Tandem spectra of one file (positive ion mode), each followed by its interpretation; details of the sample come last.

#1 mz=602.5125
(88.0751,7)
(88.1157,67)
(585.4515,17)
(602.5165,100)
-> Best ion formula, uncertain: C36H69NNaO4+. Another ion of the same compound would help confirm this. tR 431 s.

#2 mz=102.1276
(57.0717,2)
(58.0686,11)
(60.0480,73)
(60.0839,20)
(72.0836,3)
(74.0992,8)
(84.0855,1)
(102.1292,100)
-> Best ion formula, uncertain: C6H16N+. tR 448 s.

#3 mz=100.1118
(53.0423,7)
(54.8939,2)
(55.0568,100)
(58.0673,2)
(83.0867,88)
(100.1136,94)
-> Best ion formula, uncertain: C6H14N+. A better scan would help confirm this. tR 451 s.

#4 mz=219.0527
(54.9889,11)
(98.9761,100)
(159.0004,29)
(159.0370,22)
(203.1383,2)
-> Likely metal adduct ion. Estimated probability 0.60. tR 453 s.

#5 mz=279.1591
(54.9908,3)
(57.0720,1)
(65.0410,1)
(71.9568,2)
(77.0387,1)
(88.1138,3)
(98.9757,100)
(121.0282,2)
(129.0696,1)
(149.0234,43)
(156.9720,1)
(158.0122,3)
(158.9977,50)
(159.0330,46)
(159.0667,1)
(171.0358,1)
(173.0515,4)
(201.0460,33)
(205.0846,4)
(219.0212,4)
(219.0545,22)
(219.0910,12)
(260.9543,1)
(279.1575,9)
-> Likely calcium adduct ion: CaC10H27N2O4+. Estimated probability 0.73. tR 462 s.

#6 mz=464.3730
(73.0487,3)
(74.0974,78) (C4H12N+)
(88.1131,3)
(147.0689,4)
(171.1438,3)
(207.0309,1)
(341.0229,4)
(343.0147,12)
(343.9373,3)
(406.2391,5)
(431.0896,12)
(447.1080,17)
(464.3747,100) (C28H50NO4+ precursor)
-> Best ion formula, uncertain: C28H50NO4+. Estimated probability 0.76. tR 462 s.

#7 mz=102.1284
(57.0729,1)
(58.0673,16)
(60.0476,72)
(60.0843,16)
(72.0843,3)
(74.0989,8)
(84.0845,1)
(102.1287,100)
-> Best ion formula, uncertain: C6H16N+. tR 464 s.

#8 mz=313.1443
(65.0406,2)
(91.0553,73) (C7H7+)
(98.9783,2)
(121.0281,1)
(149.0234,100) (C8H5O3+ (C11H16O lost))
(205.0864,30) (C12H13O3+ (C7H8O lost))
(239.0698,5) (C15H11O3+ (C4H10O lost))
(271.9407,3)
(313.1413,45) (C19H21O4+ precursor)
-> [M+H]+ of C19H20O4; probably Benzyl butyl phthalate, CCCCOC(=O)c1ccccc1C(=O)OCc1ccccc1 or a near isomer. Estimated probability 0.81. tR 469 s.
Possible structures for C19H20O4 [M+H]+ (probability): 0.45 Benzyl butyl phthalate, CCCCOC(=O)c1ccccc1C(=O)OCc1ccccc1 | 0.55 not listed

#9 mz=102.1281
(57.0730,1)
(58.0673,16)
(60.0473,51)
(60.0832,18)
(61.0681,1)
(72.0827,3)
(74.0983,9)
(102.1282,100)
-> Best ion formula, uncertain: C6H16N+. tR 474 s.

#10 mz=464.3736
(74.0973,70) (C4H12N+)
(88.1139,9)
(149.0224,2)
(343.0271,12)
(429.0836,2)
(431.0867,10)
(447.1167,6)
(464.3735,100) (C28H50NO4+ precursor)
-> Best ion formula, uncertain: C28H50NO4+. Class: Steroids and steroid derivatives. Estimated probability 0.76. tR 487 s.

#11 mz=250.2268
(59.0649,1)
(100.1141,4)
(101.0675,2)
(108.0804,2)
(123.0808,2)
(124.0867,32) (C6H10N3+ (C9H18 lost))
(134.0964,1)
(164.1182,3) (C9H14N3+ (C6H14 lost))
(164.9170,18)
(165.1341,1)
(166.1059,3)
(166.1331,45) (C9H16N3+ (C6H12 lost))
(167.1334,1)
(167.1491,3)
(208.1497,2)
(208.1808,41) (C12H22N3+ (C3H6 lost))
(215.1317,3)
(233.2098,3)
(250.2279,100) (C15H28N3+ precursor)
-> C15H28N3+; most likely C15H27N3 as [M+H]+. No structure assigned. Estimated probability 0.85. tR 1075 s.

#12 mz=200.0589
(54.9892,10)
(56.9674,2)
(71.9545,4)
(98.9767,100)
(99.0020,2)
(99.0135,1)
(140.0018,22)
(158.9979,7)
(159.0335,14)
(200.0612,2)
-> Likely calcium adduct ion: CaC7H14NO3+. Estimated probability 0.58. tR 1082 s.

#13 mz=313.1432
(65.0401,2)
(91.0558,73)
(93.0343,2)
(121.0298,3)
(142.0791,2)
(149.0236,100) (C8H5O3+ (C11H16O lost))
(205.0859,27) (C12H13O3+ (C7H8O lost))
(228.8990,2)
(234.8936,3)
(234.9080,1)
(239.0749,6)
(270.9132,4)
(294.8713,2)
(294.9113,4)
(313.1396,29)
-> [M+H]+ of C19H20O4; probably Benzyl butyl phthalate, CCCCOC(=O)c1ccccc1C(=O)OCc1ccccc1 or a near isomer. A better scan would help confirm this. Estimated probability 0.79. tR 1083 s.
Possible structures for C19H20O4 [M+H]+ (probability): 0.79 Benzyl butyl phthalate, CCCCOC(=O)c1ccccc1C(=O)OCc1ccccc1 | 0.21 not listed

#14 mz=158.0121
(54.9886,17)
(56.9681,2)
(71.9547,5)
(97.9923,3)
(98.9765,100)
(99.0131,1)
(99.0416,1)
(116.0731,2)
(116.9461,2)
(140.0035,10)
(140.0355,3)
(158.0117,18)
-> Likely inorganic or metal-containing ion. Estimated probability 0.80. tR 1087 s.

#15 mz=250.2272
(58.0659,1)
(59.0642,1)
(67.0546,2)
(83.0597,2)
(84.0846,1)
(100.1139,2)
(107.0609,3) (C6H7N2+ (C9H21N lost))
(123.0506,1)
(123.0798,7) (C6H9N3+•)
(124.0874,43) (C6H10N3+ (C9H18 lost))
(125.1129,5)
(136.0938,2)
(149.0684,3)
(149.1083,2) (C9H13N2+ (C6H15N lost))
(164.1166,7)
(165.1342,6)
(166.1032,5)
(166.1342,58) (C9H16N3+ (C6H12 lost))
(167.1116,3)
(167.1536,4) (C10H19N2+ (C5H9N lost))
(171.1303,1)
(208.1498,2)
(208.1829,52)
(215.1297,1)
(250.2283,100) (C15H28N3+ precursor)
-> Best ion formula, uncertain: C15H28N3+. A better scan would help confirm this. Estimated probability 0.72. tR 1090 s.

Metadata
Sample: method: reversed-phase LC-MS, positive mode, QTOF; run type: standard; material: lipid standards
Data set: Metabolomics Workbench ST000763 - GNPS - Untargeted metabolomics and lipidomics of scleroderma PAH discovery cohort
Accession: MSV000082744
